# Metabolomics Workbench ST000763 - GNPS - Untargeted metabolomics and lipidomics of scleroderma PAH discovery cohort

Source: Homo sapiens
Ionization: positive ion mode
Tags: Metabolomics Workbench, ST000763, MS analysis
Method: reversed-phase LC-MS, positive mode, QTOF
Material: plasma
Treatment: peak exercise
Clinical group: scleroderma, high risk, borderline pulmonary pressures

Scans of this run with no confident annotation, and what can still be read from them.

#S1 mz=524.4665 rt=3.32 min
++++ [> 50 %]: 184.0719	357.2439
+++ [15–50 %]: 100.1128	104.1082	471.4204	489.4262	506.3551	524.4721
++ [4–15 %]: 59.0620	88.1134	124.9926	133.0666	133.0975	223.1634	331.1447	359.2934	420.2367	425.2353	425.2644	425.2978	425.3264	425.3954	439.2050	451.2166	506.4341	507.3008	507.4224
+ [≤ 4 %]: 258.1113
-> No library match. Formula: undetermined. Small ions: 133.0975 C5H13N2O2+, 100.1128 C6H14N+.

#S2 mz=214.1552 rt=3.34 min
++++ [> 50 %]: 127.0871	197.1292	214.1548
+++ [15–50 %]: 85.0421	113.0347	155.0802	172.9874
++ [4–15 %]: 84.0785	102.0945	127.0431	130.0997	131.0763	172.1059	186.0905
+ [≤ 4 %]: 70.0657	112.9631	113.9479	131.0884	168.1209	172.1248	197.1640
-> Ion C10H20N3O2+, likely [M+H]+ of C10H19N3O2; structure open. This scan alone may not settle the call.
Annotated peaks: 214.1548: precursor | 197.1292: C10H17N2O2+ loss of NH3 | 127.0871: C6H11N2O+ loss of C4H9NO | 113.0347: C4H5N2O2+ loss of C6H15N

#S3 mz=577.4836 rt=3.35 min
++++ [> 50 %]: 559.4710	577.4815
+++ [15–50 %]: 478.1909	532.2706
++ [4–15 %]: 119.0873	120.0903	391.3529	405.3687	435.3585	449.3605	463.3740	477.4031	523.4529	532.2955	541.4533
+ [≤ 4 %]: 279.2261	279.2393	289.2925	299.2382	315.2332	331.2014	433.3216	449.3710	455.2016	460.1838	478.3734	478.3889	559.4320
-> Ion formula probably C36H65O5+.

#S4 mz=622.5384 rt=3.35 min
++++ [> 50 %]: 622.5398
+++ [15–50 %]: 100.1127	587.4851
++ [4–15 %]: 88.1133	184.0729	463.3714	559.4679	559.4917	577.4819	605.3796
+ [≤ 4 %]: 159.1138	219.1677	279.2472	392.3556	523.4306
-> Ion formula probably C38H72NO5+. This scan alone may not settle the call.

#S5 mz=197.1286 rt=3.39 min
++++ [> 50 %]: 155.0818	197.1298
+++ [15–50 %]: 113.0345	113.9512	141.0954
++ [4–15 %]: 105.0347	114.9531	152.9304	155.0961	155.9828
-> Ion C10H17N2O2+, likely [M+H]+ of C10H16N2O2; structure open.
Annotated peaks: 197.1298: precursor | 155.0818: C7H11N2O2+ loss of C3H6 | 113.0345: C4H5N2O2+ loss of C6H12 | 105.0347: C7H5O+ loss of C3H12N2O

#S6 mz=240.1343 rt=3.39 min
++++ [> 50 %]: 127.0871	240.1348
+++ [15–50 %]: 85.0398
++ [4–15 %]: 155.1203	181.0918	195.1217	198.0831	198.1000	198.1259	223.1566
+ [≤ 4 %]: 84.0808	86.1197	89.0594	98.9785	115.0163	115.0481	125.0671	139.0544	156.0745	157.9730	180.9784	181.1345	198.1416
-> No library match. Formula candidates: C11H18N3O3+ (48% of fragment height). Small ions: 127.0871 C6H11N2O+, 89.0594 C4H9O2+, 85.0398 C3H5N2O+.

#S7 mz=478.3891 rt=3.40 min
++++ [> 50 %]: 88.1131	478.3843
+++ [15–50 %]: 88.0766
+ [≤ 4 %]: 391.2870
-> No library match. Formula candidates: C29H52NO4+ (75% of fragment height). The first would be C29H51NO4 as [M+H]+. If C29H52NO4+: fragment formulas: 88.1131 C5H14N+, 88.0766 C4H10NO+.

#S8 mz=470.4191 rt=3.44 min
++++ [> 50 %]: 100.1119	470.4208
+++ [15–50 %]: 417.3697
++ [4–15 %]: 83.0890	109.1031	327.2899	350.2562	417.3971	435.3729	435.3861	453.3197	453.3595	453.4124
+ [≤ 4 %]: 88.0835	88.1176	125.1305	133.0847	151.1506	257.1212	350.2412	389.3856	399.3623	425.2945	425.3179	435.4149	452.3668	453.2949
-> Ion formula probably C28H56NO4+.
Annotated peaks: 470.4208: precursor | 435.3861: C28H51O3+ loss of H2O + NH3 | 399.3623: C28H47O+ loss of H9NO3 | 327.2899: C20H39O3+ loss of C8H17NO | 100.1119: C6H14N+

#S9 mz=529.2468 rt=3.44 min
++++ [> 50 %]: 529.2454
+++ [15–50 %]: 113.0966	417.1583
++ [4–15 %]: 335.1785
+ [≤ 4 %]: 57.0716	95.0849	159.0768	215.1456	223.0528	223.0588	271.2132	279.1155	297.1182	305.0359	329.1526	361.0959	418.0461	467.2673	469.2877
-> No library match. Formula: undetermined. Small ions: 113.0966 C7H13O+, 95.0849 C7H11+.

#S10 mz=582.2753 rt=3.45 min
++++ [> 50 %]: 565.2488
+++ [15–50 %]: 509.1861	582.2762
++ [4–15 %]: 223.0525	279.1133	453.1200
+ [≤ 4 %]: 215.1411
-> Ion formula probably C29H46NO7P2+.
Annotated peaks: 582.2762: precursor | 565.2488: C29H43O7P2+ loss of NH3 | 509.1861: C25H35O7P2+ loss of C4H11N | 223.0525: C11H12O3P+

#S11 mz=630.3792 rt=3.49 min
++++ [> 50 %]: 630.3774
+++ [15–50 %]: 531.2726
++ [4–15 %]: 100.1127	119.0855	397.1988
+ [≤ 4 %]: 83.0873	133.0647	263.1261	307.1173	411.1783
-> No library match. Formula: undetermined. Small ions: 119.0855 C9H11+, 100.1127 C6H14N+.

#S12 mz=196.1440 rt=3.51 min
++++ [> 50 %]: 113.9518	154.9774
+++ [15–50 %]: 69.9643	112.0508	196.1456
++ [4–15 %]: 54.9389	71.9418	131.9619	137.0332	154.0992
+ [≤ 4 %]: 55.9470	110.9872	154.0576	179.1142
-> Ion formula probably C10H18N3O+. This ion alone may not settle the call. Some main peaks are unassigned, so the spectrum may be mixed.

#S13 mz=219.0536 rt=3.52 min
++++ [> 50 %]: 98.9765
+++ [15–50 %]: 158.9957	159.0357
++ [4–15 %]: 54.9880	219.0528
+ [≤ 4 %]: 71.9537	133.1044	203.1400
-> Reads as metal adduct ion.

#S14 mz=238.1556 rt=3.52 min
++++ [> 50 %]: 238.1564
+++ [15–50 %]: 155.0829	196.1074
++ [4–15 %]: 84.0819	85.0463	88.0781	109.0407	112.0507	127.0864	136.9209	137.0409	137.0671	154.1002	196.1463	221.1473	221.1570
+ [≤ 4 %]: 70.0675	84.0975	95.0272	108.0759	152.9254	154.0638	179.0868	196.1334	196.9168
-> Ion formula probably C12H20N3O2+. This scan alone may not settle the call.

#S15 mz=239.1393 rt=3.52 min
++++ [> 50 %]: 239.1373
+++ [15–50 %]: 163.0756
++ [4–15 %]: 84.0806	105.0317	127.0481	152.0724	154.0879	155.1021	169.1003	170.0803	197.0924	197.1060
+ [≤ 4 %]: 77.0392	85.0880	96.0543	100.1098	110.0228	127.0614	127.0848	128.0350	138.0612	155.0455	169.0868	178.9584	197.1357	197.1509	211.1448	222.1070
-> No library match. Formula: undetermined. Precursor loses CO to 211.1448, C3H6 to 197.0924. Small ions: 155.0455 C6H7N2O3+, 128.0350 C5H6NO3+, 84.0806 C5H10N+, 77.0392 C6H5+. Commonly read as 84.0806 (lysine or pipecolate immonium), though other structures fit.
